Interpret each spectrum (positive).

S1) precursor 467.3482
414.301 <100%>[C26H40NO3+ loss of 2 H2O + NH3] 415.304 <32%> 76.040 <27%>[C2H6NO2+] 339.268 <20%>[C24H35O+ loss of C2H12N2O4] 158.081 <17%>[C7H12NO3+] 432.311 <17%>[C26H42NO4+ loss of H2O + NH3] 201.164 <15%>[C15H21+] 321.258 <15%>[C24H33+ loss of C2H14N2O5] 215.180 <11%>[C16H23+] 175.149 <10%>[C13H19+] 161.133 <10%>[C12H17+] 149.133 <7%>[C11H17+] 340.272 <7%> 433.315 <6%> 135.117 <6%>[C10H15+] 189.164 <6%>[C14H21+] 147.117 <6%>[C11H15+] 121.101 <6%>[C9H13+] 177.128 <5%>[C12H17O+] 107.086 <5%>[C8H11+] 95.086 <5%>[C7H11+] 85.065 <4%>[C5H9O+] 81.070 <4%>[C6H9+] 133.102 <4%>[C10H13+] 322.262 <4%> 159.117 <4%>[C12H15+] 163.112 <4%> 238.144 <4%> 252.160 <3%> 109.101 <3%> 163.148 <3%> 119.086 <3%> 187.149 <3%> 211.149 <3%> 416.308 <3%> 229.195 <3%>
Likely Glycoursodeoxycholic acid, CC(CCC(=O)NCC(=O)O)C1CCC2C3C(O)CC4CC(O)CCC4(C)C3CCC12C or a close isomer (C26H43NO5, [M+NH4]+). Likely class: Steroids and steroid derivatives. Elutes at 4.3 min.

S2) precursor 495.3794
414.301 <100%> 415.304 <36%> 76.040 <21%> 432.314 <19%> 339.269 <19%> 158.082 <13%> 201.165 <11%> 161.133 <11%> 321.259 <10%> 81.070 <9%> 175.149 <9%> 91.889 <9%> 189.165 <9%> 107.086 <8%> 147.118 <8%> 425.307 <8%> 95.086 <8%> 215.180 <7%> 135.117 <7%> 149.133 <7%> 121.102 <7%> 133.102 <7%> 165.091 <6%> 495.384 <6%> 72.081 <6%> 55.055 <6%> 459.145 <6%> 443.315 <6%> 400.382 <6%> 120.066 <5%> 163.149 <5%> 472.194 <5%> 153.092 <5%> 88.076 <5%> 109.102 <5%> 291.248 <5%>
Small ions: 163.149 C12H19+, 161.133 C12H17+, 158.082 C7H12NO3+, 153.092 C9H13O2+, 149.133 C11H17+, 135.117 C10H15+, 133.102 C10H13+, 121.102 C9H13+, 120.066 C4H10NO3+, 109.102 C8H13+, 107.086 C8H11+, 95.086 C7H11+, 88.076 C4H10NO+, 81.070 C6H9+, 76.040 C2H6NO2+, 72.081 C4H10N+, 55.055 C4H7+. No confident formula. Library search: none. Elutes at 4.4 min.

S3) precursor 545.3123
162.113 <100%>[C7H16NO3+] 180.102 <42%>[C10H14NO2+] 85.029 <19%>[C4H5O2+] 163.116 <15%> 303.170 <11%>[C17H23N2O3+] 255.150 <7%>[C16H19N2O+] 60.081 <6%>[C3H10N+] 95.086 <4%>[C7H11+] 181.106 <3%> 124.076 <3%> 130.087 <3%> 91.890 <3%> 134.097 <2%> 103.039 <2%> 149.132 <2%> 485.352 <2%> 201.164 <2%> 215.179 <2%> 337.190 <2%> 381.877 <2%> 84.035 <2%> 84.090 <2%> 388.219 <2%> 175.147 <2%> 135.118 <2%> 79.109 <2%> 86.032 <1%> 74.081 <1%>
Tentative composition C32H41N4O4+. This scan alone may not settle the call. Elutes at 4.4 min.

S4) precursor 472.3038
472.304 <100%>[precursor] 431.277 <22%>[C24H40NaO5+ loss of C2H3N] 382.319 <13%> 400.330 <11%> 80.948 <10%> 432.281 <6%> 162.113 <6%>[C7H16NO3+] 109.101 <5%>[C8H13+] 98.021 <5%>[C2H5NNaO2+] 81.070 <4%>[C6H9+] 418.340 <4%> 121.102 <4%>[C9H13+] 454.293 <4%>[C26H41NNaO4+ loss of H2O] 93.070 <4%>[C7H9+] 105.070 <3%>[C8H9+] 107.086 <3%>[C8H11+] 91.888 <3%> 397.273 <3%>[C24H38NaO3+ loss of C2H5NO2] 159.117 <3%>[C12H15+] 383.324 <3%> 95.086 <3%>[C7H11+] 467.267 <2%> 147.117 <2%>[C11H15+] 85.029 <2%>[C4H5O2+] 145.102 <2%>[C11H13+] 260.860 <2%> 367.216 <2%> 330.800 <2%> 83.086 <2%>[C6H11+] 258.766 <2%> 102.858 <2%> 79.921 <2%> 96.089 <2%>
Ion C26H43NNaO5+, likely [M+Na]+ of C26H43NO5; structure open. Likely class: Steroids and steroid derivatives. Elutes at 4.4 min.
Structure candidates for C26H43NO5 [M+Na]+, most likely first: glycodeoxycholic acid, CC(CCC(=O)NCC(=O)O)C1CCC2C3CCC4CC(O)CCC4(C)C3CC(O)C12C 11%; CC(CCC(=O)O)C1CCC2C3C(O)CC4CC(OC(=O)CN)CCC4(C)C3CCC12C 8%; Glycohyodeoxycholic acid, CC(CCC(=O)NCC(=O)O)C1CCC2C3CC(O)C4CC(O)CCC4(C)C3CCC12C 6%; other 75%

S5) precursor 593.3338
180.102 <100%>[C10H14NO2+] 303.171 <50%>[C17H23N2O3+] 124.076 <11%>[C7H10NO+] 181.106 <10%> 304.174 <10%> 343.166 <3%> 344.173 <3%> 468.250 <2%> 164.071 <1%>
[M+H]+ of C33H44N4O6; best candidate, uncertain: Urobilinogen, CCC1=C(C)C(Cc2[nH]c(Cc3[nH]c(CC4NC(=O)C(C)=C4CC)c(C)c3CCC(=O)O)c(CCC(=O)O)c2C)NC1=O. Likely class: Tetrapyrroles and derivatives. Elutes at 4.4 min.
Structure candidates for C33H44N4O6 [M+H]+, most likely first: Urobilinogen, CCC1=C(C)C(Cc2[nH]c(Cc3[nH]c(CC4NC(=O)C(C)=C4CC)c(C)c3CCC(=O)O)c(CCC(=O)O)c2C)NC1=O 65%; CCC1=C(C)C(Cc2[nH]c(Cc3[nH]c(CC4NC(=O)C(CC)=C4C)c(C)c3CCC(=O)O)c(CCC(=O)O)c2C)NC1=O 6%; other 29%

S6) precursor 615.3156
313.152 <100%>[C16H22N2NaO3+] 202.084 <77%>[C10H13NNaO2+] 325.152 <35%> 314.156 <16%> 146.058 <11%>[C7H9NNaO+] 203.088 <7%> 326.156 <6%> 281.163 <4%>[C16H22N2NaO+] 190.084 <4%> 188.069 <4%> 615.316 <2%>[precursor] 184.074 <2%> 147.066 <1%> 490.233 <1%>
Likely Urobilinogen, CCC1=C(C)C(Cc2[nH]c(Cc3[nH]c(CC4NC(=O)C(C)=C4CC)c(C)c3CCC(=O)O)c(CCC(=O)O)c2C)NC1=O (C33H44N4O6, [M+Na]+). Likely class: Tetrapyrroles and derivatives. Elutes at 4.4 min.
Structure candidates for C33H44N4O6 [M+Na]+, most likely first: Urobilinogen, CCC1=C(C)C(Cc2[nH]c(Cc3[nH]c(CC4NC(=O)C(C)=C4CC)c(C)c3CCC(=O)O)c(CCC(=O)O)c2C)NC1=O 73%; CCC1=C(C)C(Cc2[nH]c(Cc3[nH]c(CC4NC(=O)C(CC)=C4C)c(C)c3CCC(=O)O)c(CCC(=O)O)c2C)NC1=O 8%; other 19%

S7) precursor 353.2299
353.230 <100%>[precursor] 95.086 <2%>[C7H11+] 213.165 <2%>[C16H21+ loss of C2H13NaO5] 159.117 <2%>[C12H15+ loss of C6H19NaO5] 119.086 <2%>[C9H11+] 145.102 <2%>[C11H13+] 199.149 <2%>[C15H19+ loss of C3H15NaO5] 107.086 <2%>[C8H11+] 161.133 <2%>[C12H17+ loss of C6H17NaO5] 105.070 <2%>[C8H9+] 147.117 <1%>[C11H15+] 133.102 <1%>[C10H13+] 273.185 <1%> 227.180 <1%>[C17H23+ loss of CH11NaO5] 121.102 <1%>[C9H13+] 99.044 <1%>[C5H7O2+] 101.060 <1%>[C5H9O2+] 109.101 <1%>[C8H13+] 319.243 <1%> 93.070 <1%>[C7H9+] 241.195 <1%> 171.117 <1%>[C13H15+ loss of C5H19NaO5] 337.253 <1%> 81.070 <1%>[C6H9+] 245.154 <1%> 173.133 <1%>[C13H17+ loss of C5H17NaO5] 201.164 <1%>[C15H21+ loss of C3H13NaO5] 247.170 <1%>[C16H23O2+ loss of C2H11NaO3] 131.086 <1%>[C10H11+] 227.143 <1%> 175.148 <1%>[C13H19+ loss of C5H15NaO5] 187.149 <1%>[C14H19+ loss of C4H15NaO5] 209.133 <1%> 185.133 <1%>[C14H17+ loss of C4H17NaO5] 91.888 <1%> 215.180 <1%>[C16H23+ loss of C2H11NaO5]
Tentative composition C18H34NaO5+. Elutes at 4.4 min.

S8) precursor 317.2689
97.101 <100%>[C7H13+] 69.070 <78%>[C5H9+] 83.086 <74%>[C6H11+] 81.070 <50%>[C6H9+] 245.226 <43%>[C18H29+ loss of H8O4] 263.237 <43%>[C18H31O+ loss of 3 H2O] 95.086 <43%>[C7H11+] 111.117 <42%>[C8H15+] 109.101 <40%>[C8H13+] 281.248 <29%>[C18H33O2+ loss of 2 H2O] 121.101 <28%>[C9H13+ loss of C9H24O4] 55.055 <28%>[C4H7+] 67.055 <26%>[C5H7+] 135.117 <24%>[C10H15+ loss of C8H22O4] 149.133 <24%>[C11H17+ loss of C7H20O4] 147.117 <23%>[C11H15+ loss of C7H22O4] 57.070 <22%>[C4H9+] 123.117 <21%>[C9H15+ loss of C9H22O4] 133.102 <17%>[C10H13+ loss of C8H24O4] 107.086 <17%>[C8H11+] 163.148 <17%>[C12H19+ loss of C6H18O4] 161.133 <16%>[C12H17+ loss of C6H20O4] 175.148 <15%> 119.086 <15%>[C9H11+ loss of C9H26O4] 189.164 <15%> 93.070 <14%>[C7H9+] 60.045 <14%> 165.128 <13%>[C11H17O+ loss of C7H20O3] 71.086 <12%>[C5H11+] 137.097 <12%>[C9H13O+ loss of C9H24O3] 179.144 <11%> 97.065 <11%>[C6H9O+] 125.133 <11%>[C9H17+ loss of C9H20O4] 264.241 <10%> 105.070 <10%>[C8H9+] 207.175 <10%>
Likely 9,10-Dihydroxystearic acid, CCCCCCCCC(O)C(O)CCCCCCCC(=O)O or a close isomer (C18H36O4, [M+H]+). Likely class: Fatty Acyls. Elutes at 4.5 min.

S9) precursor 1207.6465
313.152 <100%> 202.084 <77%> 325.153 <34%> 314.156 <15%> 146.058 <9%>[C7H9NNaO+] 615.317 <6%> 203.088 <6%> 190.084 <5%> 326.155 <5%> 281.163 <4%> 184.074 <3%> 616.319 <2%> 188.069 <2%> 147.066 <2%> 371.280 <1%> 189.077 <1%> 147.061 <1%> 580.030 <1%>
Tentative composition C66H88N8NaO12+. Elutes at 4.5 min.
Structure candidates for C33H44N4O6 [2M+Na]+, most likely first: Urobilinogen, CCC1=C(C)C(Cc2[nH]c(Cc3[nH]c(CC4NC(=O)C(C)=C4CC)c(C)c3CCC(=O)O)c(CCC(=O)O)c2C)NC1=O 30%; other 70%

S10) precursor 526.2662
287.201 <100%>[C19H27O2+] 205.123 <52%>[C13H17O2+] 141.019 <52%>[C6H5O4+] 191.107 <51%>[C12H15O2+] 463.233 <37%>[C25H35O8+ loss of CH5NO2] 245.154 <25%>[C16H21O2+] 288.205 <22%> 217.122 <12%>[C14H17O2+] 85.029 <10%>[C4H5O2+] 165.091 <9%>[C10H13O2+] 113.024 <8%>[C5H5O3+] 159.029 <8%>[C6H7O5+] 163.075 <7%>[C10H11O2+] 206.126 <7%> 464.237 <7%> 192.111 <7%> 454.332 <7%> 91.891 <5%> 149.060 <5%>[C9H9O2+] 213.164 <5%>[C16H21+] 131.034 <5%>[C5H7O4+] 455.336 <4%> 91.888 <4%> 95.013 <4%> 289.207 <4%> 97.101 <4%> 241.195 <4%> 145.102 <4%> 285.185 <3%> 246.157 <3%> 253.195 <3%> 297.185 <3%> 379.299 <3%> 171.117 <3%> 159.117 <3%> 107.086 <3%>
Ion C26H40NO10+, likely [M+NH4]+ of C26H36O10; structure open. Likely class: Prenol lipids. Elutes at 4.5 min.

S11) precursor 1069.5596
145.050 <100%>[C6H9O4+] 85.029 <95%>[C4H5O2+] 423.363 <72%>[C30H47O+] 127.039 <64%>[C6H7O3+] 141.019 <47%>[C6H5O4+] 95.086 <35%>[C7H11+] 203.180 <30%>[C15H23+] 71.049 <29%>[C4H7O+] 217.195 <29%>[C16H25+] 201.164 <26%>[C15H21+] 109.101 <26%>[C8H13+] 129.055 <24%>[C6H9O3+] 424.366 <23%> 189.164 <20%>[C14H21+] 405.352 <17%>[C30H45+] 177.164 <17%>[C13H21+] 121.102 <17%>[C9H13+] 135.117 <16%>[C10H15+] 101.024 <16%>[C4H5O3+] 175.148 <15%>[C13H19+] 161.133 <14%>[C12H17+] 147.117 <13%>[C11H15+] 107.086 <13%>[C8H11+] 133.101 <13%>[C10H13+] 149.133 <13%>[C11H17+] 187.149 <12%>[C14H19+] 119.086 <11%>[C9H11+] 81.070 <11%>[C6H9+] 123.117 <11%>[C9H15+] 147.065 <11%>[C6H11O4+] 163.148 <10%>[C12H19+] 365.321 <10%>[C27H41+] 159.117 <10%>[C12H15+] 229.195 <10%>[C17H25+] 111.044 <10%>[C6H7O2+] 205.159 <10%>[C14H21O+]
Likely Soyasaponin bg, CC1=C(O)C(=O)CC(OC2CC(C)(C)CC3C4=CCC5C6(C)CCC(OC7OC(C(=O)O)C(O)C(O)C7OC7OC(CO)C(O)C(O)C7OC7OC(C)C(O)C(O)C7O)C(C)(CO)C6CCC5(C)C4(C)CCC23C)O1 or a close isomer (C54H84O21, [M+H]+). Elutes at 4.5 min.
Structure candidates, most likely first: Soyasaponin bg, CC1=C(O)C(=O)CC(OC2CC(C)(C)CC3C4=CCC5C6(C)CCC(OC7OC(C(=O)O)C(O)C(O)C7OC7OC(CO)C(O)C(O)C7OC7OC(C)C(O)C(O)C7O)C(C)(CO)C6CCC5(C)C4(C)CCC23C)O1 as [M+H]+ 21%; Primulic acid, CC1OC(OC2C(OC3CCC4(C)C(CCC5(C)C4CC=C4C6CC(C)(C)CCC6(CO)C(O)CC45C)C3(C)C)OC(C(=O)O)C(OC3OC(COC4OC(CO)C(O)C(O)C4O)C(O)C(O)C3O)C2O)C(O)C(O)C1O as [M+H-2H2O]+ 3%; other 76%

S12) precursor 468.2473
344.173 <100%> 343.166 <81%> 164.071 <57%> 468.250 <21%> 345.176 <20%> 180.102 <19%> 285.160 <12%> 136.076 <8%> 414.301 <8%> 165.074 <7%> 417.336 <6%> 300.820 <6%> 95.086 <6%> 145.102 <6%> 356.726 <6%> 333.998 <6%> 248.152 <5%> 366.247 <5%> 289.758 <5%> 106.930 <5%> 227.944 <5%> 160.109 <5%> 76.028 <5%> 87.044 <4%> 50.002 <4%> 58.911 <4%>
Small ions: 145.102 C11H13+, 136.076 C8H10NO+, 95.086 C7H11+. No confident formula. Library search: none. Elutes at 4.5 min.

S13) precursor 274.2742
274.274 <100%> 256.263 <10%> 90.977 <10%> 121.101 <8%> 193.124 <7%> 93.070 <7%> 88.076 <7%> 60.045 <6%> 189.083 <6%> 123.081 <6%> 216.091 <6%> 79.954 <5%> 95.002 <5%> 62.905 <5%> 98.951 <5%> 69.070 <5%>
Composition C16H36NO2+; not identified further. Elutes at 4.5 min.

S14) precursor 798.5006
141.019 <100%>[C6H5O4+] 163.060 <64%>[C6H11O5+] 85.029 <50%>[C4H5O2+] 425.378 <44%>[C30H49O+] 145.050 <41%>[C6H9O4+] 127.039 <37%>[C6H7O3+] 95.086 <33%>[C7H11+] 91.039 <31%>[C3H7O3+] 177.164 <29%>[C13H21+] 205.195 <27%>[C15H25+] 97.029 <25%>[C5H5O2+] 109.101 <25%>[C8H13+] 159.029 <24%>[C6H7O5+] 121.101 <23%>[C9H13+] 149.133 <22%>[C11H17+] 203.180 <20%>[C15H23+] 123.117 <19%>[C9H15+] 407.368 <18%>[C30H47+] 215.179 <17%>[C16H23+] 107.086 <17%>[C8H11+] 191.180 <17%>[C14H23+] 61.029 <16%>[C2H5O2+] 229.195 <15%>[C17H25+] 137.133 <15%>[C10H17+] 135.117 <14%>[C10H15+] 81.070 <14%>[C6H9+] 175.148 <13%>[C13H19+] 161.133 <11%>[C12H17+] 201.165 <11%>[C15H21+] 247.206 <10%>[C17H27O+] 426.381 <10%> 217.195 <9%>[C16H25+] 142.022 <9%> 189.164 <9%>[C14H21+] 103.039 <8%>[C4H7O3+] 119.086 <7%>[C9H11+]
[M+NH4]+ of C42H68O13; a weak lead is CC1(C)CCC2(C)C(O)CC3(C)C(=CCC4C5(C)CCC(OC6OC(C(=O)O)C(O)C(O)C6OC6OC(CO)C(O)C(O)C6O)C(C)(C)C5CCC43C)C2C1 or something close to it. Likely class: Prenol lipids. Elutes at 4.5 min.
Structure candidates for C42H68O13 [M+NH4]+, most likely first: Azukisaponin I, CC1(C)CC(O)C2(C)CCC3(C)C(=CCC4C5(C)CCC(OC6OC(C(=O)O)C(O)C(O)C6OC6OC(CO)C(O)C(O)C6O)C(C)(C)C5CCC43C)C2C1 20%; CC1(C)CCC2(C)C(O)CC3(C)C(=CCC4C5(C)CCC(OC6OC(C(=O)O)C(O)C(O)C6OC6OC(CO)C(O)C(O)C6O)C(C)(C)C5CCC43C)C2C1 5%; CC1(C)CCC2(CO)CCC3(C)C(=CCC4C5(C)CCC(OC6OC(C(=O)O)C(O)C(OC7OC(CO)C(O)C(O)C7O)C6O)C(C)(C)C5CCC43C)C2C1 (in silico) 3%; other 72%

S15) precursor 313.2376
112.076 <100%> 229.086 <90%> 169.065 <73%> 81.070 <72%>[C6H9+] 95.086 <69%>[C7H11+] 93.070 <53%>[C7H9+] 121.101 <49%>[C9H13+ loss of C9H20O4] 69.070 <48%>[C5H9+] 277.216 <45%>[C18H29O2+ loss of 2 H2O] 107.086 <45%>[C8H11+] 67.055 <41%>[C5H7+] 135.117 <36%>[C10H15+ loss of C8H18O4] 109.101 <33%>[C8H13+] 83.086 <33%>[C6H11+] 173.133 <29%> 149.133 <28%>[C11H17+ loss of C7H16O4] 147.117 <28%>[C11H15+ loss of C7H18O4] 197.060 <24%> 133.102 <23%>[C10H13+ loss of C8H20O4] 79.054 <22%>[C6H7+] 119.086 <20%>[C9H11+ loss of C9H22O4] 105.070 <20%>[C8H9+] 71.049 <19%>[C4H7O+] 163.148 <17%>[C12H19+ loss of C6H14O4] 201.091 <16%> 141.071 <16%>[C11H9+ loss of C7H24O4] 259.207 <15%>[C18H27O+ loss of 3 H2O] 131.086 <15%>[C10H11+ loss of C8H22O4] 145.102 <14%>[C11H13+ loss of C7H20O4] 57.034 <14%>[C3H5O+] 113.096 <13%>[C7H13O+] 57.070 <12%>[C4H9+] 97.101 <12%>[C7H13+] 269.113 <12%> 97.065 <12%>[C6H9O+] 55.055 <11%>[C4H7+]
Composition C18H33O4+; not identified further. This scan alone may not settle the call. Elutes at 4.5 min.

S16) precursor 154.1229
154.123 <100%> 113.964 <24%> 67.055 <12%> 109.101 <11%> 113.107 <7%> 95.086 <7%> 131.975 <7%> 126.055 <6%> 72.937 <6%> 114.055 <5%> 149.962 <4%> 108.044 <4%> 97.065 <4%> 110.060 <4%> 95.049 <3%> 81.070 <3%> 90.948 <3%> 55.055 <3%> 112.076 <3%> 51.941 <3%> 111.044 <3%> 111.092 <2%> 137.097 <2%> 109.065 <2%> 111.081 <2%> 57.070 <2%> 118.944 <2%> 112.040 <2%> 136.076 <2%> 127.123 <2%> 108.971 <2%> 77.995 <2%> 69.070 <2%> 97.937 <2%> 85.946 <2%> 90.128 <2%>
Tentative composition C9H16NO+. Elutes at 4.6 min.

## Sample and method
Organism: Homo sapiens
Acquired on: Q Exactive
Preparation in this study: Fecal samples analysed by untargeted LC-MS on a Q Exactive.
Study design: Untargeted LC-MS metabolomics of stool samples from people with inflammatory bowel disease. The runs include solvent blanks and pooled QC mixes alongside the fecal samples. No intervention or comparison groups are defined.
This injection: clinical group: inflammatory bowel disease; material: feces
Project: IBD Stool Samples Metabolomics
